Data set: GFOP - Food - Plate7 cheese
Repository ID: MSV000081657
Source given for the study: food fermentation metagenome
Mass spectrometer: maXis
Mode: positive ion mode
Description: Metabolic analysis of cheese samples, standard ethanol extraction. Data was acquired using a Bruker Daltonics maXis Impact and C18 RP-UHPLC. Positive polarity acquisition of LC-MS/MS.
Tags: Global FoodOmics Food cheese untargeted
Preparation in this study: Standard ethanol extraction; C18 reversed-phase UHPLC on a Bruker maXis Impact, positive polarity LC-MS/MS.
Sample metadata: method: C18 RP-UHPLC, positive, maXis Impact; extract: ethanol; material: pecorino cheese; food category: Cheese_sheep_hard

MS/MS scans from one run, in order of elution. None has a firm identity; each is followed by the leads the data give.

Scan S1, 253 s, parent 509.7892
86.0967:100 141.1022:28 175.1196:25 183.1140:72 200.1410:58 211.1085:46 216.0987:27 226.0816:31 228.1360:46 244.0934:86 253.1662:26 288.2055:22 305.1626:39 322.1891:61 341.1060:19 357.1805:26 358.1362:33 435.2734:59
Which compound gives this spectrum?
By mass alone: 86.0967 C5H12N+. Commonly read as 86.0967 (leucine or isoleucine immonium), though other structures fit. No formula scored well. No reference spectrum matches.

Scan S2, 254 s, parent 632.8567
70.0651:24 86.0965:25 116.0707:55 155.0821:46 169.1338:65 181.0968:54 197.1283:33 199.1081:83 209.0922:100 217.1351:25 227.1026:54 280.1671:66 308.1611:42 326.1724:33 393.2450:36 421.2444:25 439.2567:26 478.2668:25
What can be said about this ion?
By mass alone: 169.1338 C9H17N2O+, 116.0707 C5H10NO2+, 86.0965 C5H12N+, 70.0651 C4H8N+. Commonly read as 86.0965 (leucine or isoleucine immonium), 70.0651 (proline immonium), though other structures fit. No formula scored well. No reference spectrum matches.

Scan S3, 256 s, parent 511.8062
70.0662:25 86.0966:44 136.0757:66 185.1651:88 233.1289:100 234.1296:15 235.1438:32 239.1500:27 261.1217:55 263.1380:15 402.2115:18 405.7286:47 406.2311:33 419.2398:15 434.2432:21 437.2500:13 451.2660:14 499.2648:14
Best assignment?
By mass alone: 136.0757 C8H10NO+, 86.0966 C5H12N+. Commonly read as 136.0757 (tyrosine immonium), 86.0966 (leucine or isoleucine immonium), though other structures fit. No formula scored well. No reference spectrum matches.

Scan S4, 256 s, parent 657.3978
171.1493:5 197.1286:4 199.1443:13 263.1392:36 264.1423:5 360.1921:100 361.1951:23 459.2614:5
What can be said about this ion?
Likely CC(C)C(N)C(=O)NC(C(=O)NC(C(=O)N1CCCC1C(=O)N1CCCC1C(=O)NC(Cc1ccccc1)C(=O)O)C(C)C)C(C)C or a close isomer (C34H52N6O7, [M+H]+). Class: Polypeptides.
Structure candidates for C34H52N6O7 [M+H]+, most likely first: CC(C)C(N)C(=O)NC(C(=O)NC(C(=O)N1CCCC1C(=O)N1CCCC1C(=O)NC(Cc1ccccc1)C(=O)O)C(C)C)C(C)C: 0.72 | not listed: 0.28
Fragment ions: 171.1493 C9H19N2O+ | 199.1443 C10H19N2O2+ | 263.1392 C14H19N2O3+ | 360.1921 C19H26N3O4+ | 459.2614 C24H35N4O5+ (C10H18N2O2 lost)

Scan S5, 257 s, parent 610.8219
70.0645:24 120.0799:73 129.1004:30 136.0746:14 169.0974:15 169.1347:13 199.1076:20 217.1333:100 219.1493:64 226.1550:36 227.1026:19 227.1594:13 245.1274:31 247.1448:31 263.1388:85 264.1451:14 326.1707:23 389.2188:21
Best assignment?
By mass alone: 120.0799 C8H10N+, 70.0645 C4H8N+. Commonly read as 120.0799 (phenylalanine immonium), 70.0645 (proline immonium), though other structures fit. No formula scored well. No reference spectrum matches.

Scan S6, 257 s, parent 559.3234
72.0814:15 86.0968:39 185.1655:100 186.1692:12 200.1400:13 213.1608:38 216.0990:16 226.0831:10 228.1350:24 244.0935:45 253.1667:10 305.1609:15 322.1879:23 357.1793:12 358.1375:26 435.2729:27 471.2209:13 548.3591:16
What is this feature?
By mass alone: 86.0968 C5H12N+, 72.0814 C4H10N+. Commonly read as 86.0968 (leucine or isoleucine immonium), though other structures fit. No formula scored well. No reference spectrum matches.

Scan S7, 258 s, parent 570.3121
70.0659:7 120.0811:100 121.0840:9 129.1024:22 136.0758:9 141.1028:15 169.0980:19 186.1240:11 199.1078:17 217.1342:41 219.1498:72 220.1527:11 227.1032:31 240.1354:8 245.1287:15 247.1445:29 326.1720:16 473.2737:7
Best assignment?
By mass alone: 141.1028 C7H13N2O+, 136.0758 C8H10NO+, 129.1024 C6H13N2O+, 120.0811 C8H10N+, 70.0659 C4H8N+. Commonly read as 120.0811 (phenylalanine immonium), though other structures fit. No formula scored well. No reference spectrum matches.

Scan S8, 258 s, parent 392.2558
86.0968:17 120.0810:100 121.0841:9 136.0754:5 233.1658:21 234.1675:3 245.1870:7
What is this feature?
[M+H]+ of C21H33N3O4; a weak lead is Phe-Leu-Ile, CCC(C)C(NC(=O)C(CC(C)C)NC(=O)C(N)Cc1ccccc1)C(=O)O or something close to it. Class: Polypeptides.
Fragment ions: 86.0968 C5H12N+ | 120.0810 C8H10N+ | 136.0754 C8H10NO+ | 233.1658 C14H21N2O+ (C7H13NO3 lost) | 245.1870 C12H25N2O3+ (C9H9NO lost)

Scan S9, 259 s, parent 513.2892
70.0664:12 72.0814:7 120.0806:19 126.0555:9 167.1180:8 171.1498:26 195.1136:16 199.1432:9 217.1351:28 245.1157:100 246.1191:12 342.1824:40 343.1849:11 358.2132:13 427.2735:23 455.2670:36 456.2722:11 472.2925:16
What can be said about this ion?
By mass alone: 171.1498 C9H19N2O+, 167.1180 C9H15N2O+, 126.0555 C6H8NO2+, 120.0806 C8H10N+, 72.0814 C4H10N+. Commonly read as 120.0806 (phenylalanine immonium), though other structures fit. No formula scored well. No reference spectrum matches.

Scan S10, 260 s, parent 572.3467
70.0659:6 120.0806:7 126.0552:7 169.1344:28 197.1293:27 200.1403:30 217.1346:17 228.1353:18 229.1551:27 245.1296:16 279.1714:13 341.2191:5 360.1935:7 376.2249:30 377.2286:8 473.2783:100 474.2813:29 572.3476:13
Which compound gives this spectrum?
[M+H]+ of C30H45N5O6; a weak lead is CC(C)CC(NC(=O)C(Cc1ccccc1)NC(=O)C1CCCN1C(=O)C1CCCN1C(=O)C(N)C(C)C)C(=O)O or something close to it.
Structure candidates for C30H45N5O6 [M+H]+, most likely first: CC(C)CC(NC(=O)C(Cc1ccccc1)NC(=O)C1CCCN1C(=O)C1CCCN1C(=O)C(N)C(C)C)C(=O)O: 0.18 | CCC(C)C(NC(=O)C(Cc1ccccc1)NC(=O)C1CCCN1C(=O)C1CCCN1C(=O)C(N)C(C)C)C(=O)O (in silico): 0.04 | CC(C)CC(NC(=O)C1CCCN1C(=O)C(Cc1ccccc1)NC(=O)C1CCCN1C(=O)C(N)C(C)C)C(=O)O (in silico): 0.03 | not listed: 0.75
Fragment ions: 70.0659 C4H8N+ | 120.0806 C8H10N+ | 126.0552 C6H8NO2+ | 169.1344 C9H17N2O+ | 197.1293 C10H17N2O2+ | 217.1346 C13H17N2O+ | 229.1551 C11H21N2O3+ | 245.1296 C14H17N2O2+ | 279.1714 C15H23N2O3+ | 341.2191 C16H29N4O4+ | 572.3476 C30H46N5O6+ precursor

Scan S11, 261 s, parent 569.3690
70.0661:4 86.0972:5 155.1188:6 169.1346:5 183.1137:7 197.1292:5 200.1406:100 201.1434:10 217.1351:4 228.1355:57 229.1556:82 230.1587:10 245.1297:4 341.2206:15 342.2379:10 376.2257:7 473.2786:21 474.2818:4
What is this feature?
Ion C27H49N6O7+, likely [M+H]+ of C27H48N6O7; structure open.
Fragment ions: 86.0972 C5H12N+ | 183.1137 C9H15N2O2+ | 197.1292 C10H17N2O2+ | 229.1556 C11H21N2O3+ | 341.2206 C18H31NO5+• | 342.2379 C17H32N3O4+

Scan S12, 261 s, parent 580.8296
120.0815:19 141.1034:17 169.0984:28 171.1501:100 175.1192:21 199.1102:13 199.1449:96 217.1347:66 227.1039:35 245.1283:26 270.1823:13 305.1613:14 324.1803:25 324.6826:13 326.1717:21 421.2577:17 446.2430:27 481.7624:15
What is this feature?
By mass alone: 171.1501 C9H19N2O+, 120.0815 C8H10N+. Commonly read as 120.0815 (phenylalanine immonium), though other structures fit. No formula scored well. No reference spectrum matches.

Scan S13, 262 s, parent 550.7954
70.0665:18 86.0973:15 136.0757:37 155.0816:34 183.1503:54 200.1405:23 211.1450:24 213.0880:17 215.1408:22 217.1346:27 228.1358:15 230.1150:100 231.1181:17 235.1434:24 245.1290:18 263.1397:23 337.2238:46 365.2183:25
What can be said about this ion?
By mass alone: 136.0757 C8H10NO+. Commonly read as 136.0757 (tyrosine immonium), though other structures fit. No formula scored well. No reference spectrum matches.

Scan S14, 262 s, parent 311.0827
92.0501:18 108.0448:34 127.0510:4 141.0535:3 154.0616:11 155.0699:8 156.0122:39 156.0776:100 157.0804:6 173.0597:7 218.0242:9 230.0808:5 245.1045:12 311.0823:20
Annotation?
Likely Sulfadimethoxine, COc1cc(NS(=O)(=O)c2ccc(N)cc2)nc(OC)n1 (C12H14N4O4S, [M+H]+).
Structure candidates for C12H14N4O4S [M+H]+, most likely first: Sulfadimethoxine, COc1cc(NS(=O)(=O)c2ccc(N)cc2)nc(OC)n1: 0.79 | sulphamoprine, COc1cc(OC)nc(NS(=O)(=O)c2ccc(N)cc2)n1: 0.09 | Sulfadoxine, COc1ncnc(NS(=O)(=O)c2ccc(N)cc2)c1OC: 0.05 | not listed: 0.07
Fragment ions: 92.0501 C6H6N+ (piece *c1ccc(N)cc1) | 108.0448 C6H6NO+ | 154.0616 C6H8N3O2+ (piece *Nc1cc(OC)nc(OC)n1) | 155.0699 C8H11O3+ (C4H4N4OS lost) | 156.0122 C6H6NO2S+ (piece *S(=O)(=O)c1ccc(N)cc1) | 245.1045 C12H13N4O2+ (H2O2S lost) | 311.0823 C12H15N4O4S+ precursor

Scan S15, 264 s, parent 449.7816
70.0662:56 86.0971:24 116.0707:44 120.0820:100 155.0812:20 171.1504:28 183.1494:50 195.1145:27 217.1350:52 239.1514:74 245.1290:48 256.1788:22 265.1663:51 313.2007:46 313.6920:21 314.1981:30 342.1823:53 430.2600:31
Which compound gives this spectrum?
By mass alone: 116.0707 C5H10NO2+, 86.0971 C5H12N+. Commonly read as 86.0971 (leucine or isoleucine immonium), though other structures fit. No formula scored well. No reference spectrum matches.

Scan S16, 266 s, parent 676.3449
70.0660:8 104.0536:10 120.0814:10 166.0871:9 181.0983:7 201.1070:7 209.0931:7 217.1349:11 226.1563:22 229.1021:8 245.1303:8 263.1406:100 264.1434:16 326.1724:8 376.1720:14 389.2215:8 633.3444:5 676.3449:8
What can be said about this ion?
By mass alone: 166.0871 C9H12NO2+, 120.0814 C8H10N+, 70.0660 C4H8N+. No formula scored well. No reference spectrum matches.

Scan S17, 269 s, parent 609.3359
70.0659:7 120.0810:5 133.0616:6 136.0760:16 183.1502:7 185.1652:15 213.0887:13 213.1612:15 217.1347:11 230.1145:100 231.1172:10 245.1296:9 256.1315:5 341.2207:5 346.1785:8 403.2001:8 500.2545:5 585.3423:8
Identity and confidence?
By mass alone: 136.0760 C8H10NO+, 70.0659 C4H8N+. Commonly read as 136.0760 (tyrosine immonium), though other structures fit. No formula scored well. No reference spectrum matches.

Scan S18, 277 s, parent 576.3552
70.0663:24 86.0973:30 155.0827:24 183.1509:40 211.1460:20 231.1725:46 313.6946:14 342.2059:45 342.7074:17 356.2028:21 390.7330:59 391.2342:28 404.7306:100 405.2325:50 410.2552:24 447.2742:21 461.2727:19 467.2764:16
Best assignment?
By mass alone: 86.0973 C5H12N+. Commonly read as 86.0973 (leucine or isoleucine immonium), though other structures fit. No formula scored well. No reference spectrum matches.

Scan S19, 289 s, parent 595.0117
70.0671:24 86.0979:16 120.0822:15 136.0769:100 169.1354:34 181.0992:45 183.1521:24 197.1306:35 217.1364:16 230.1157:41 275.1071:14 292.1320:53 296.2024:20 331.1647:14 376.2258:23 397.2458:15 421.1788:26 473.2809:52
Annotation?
No formula scored well. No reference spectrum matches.

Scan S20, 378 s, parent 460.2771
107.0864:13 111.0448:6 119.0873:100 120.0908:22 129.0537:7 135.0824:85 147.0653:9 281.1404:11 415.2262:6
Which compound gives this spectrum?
By mass alone: 111.0448 C6H7O2+, 107.0864 C8H11+. No formula scored well. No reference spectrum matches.

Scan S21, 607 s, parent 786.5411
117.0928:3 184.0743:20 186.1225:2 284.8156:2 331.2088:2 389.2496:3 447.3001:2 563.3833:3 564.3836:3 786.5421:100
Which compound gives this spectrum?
Tentative composition C46H77NO7P+. This scan alone may not settle the call.

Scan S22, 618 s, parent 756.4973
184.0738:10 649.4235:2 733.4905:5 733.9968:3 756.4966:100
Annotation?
Likely the lipid LPC 36:10 (C44H70NO7P, [M+H]+). This scan alone may not settle the call.
Fragment ions: 184.0738 C5H15NO4P+ | 649.4235 C37H62O7P+ (C7H9N lost) | 756.4966 C44H71NO7P+ precursor

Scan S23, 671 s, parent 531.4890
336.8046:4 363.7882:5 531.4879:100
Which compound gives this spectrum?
Tentative composition C32H64N2NaO2+. Another ion of the same compound would help confirm this.

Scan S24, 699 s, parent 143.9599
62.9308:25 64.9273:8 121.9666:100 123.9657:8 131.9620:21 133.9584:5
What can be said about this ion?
Likely inorganic or metal-containing ion.

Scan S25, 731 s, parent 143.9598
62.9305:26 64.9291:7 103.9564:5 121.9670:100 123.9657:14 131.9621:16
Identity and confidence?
Likely inorganic or metal-containing ion.

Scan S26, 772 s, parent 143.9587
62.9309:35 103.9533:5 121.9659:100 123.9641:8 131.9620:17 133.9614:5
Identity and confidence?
Likely inorganic or metal-containing ion.

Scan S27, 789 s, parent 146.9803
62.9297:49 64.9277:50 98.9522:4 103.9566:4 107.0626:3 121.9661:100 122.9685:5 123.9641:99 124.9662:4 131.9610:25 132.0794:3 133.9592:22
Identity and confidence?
Likely inorganic or metal-containing ion.
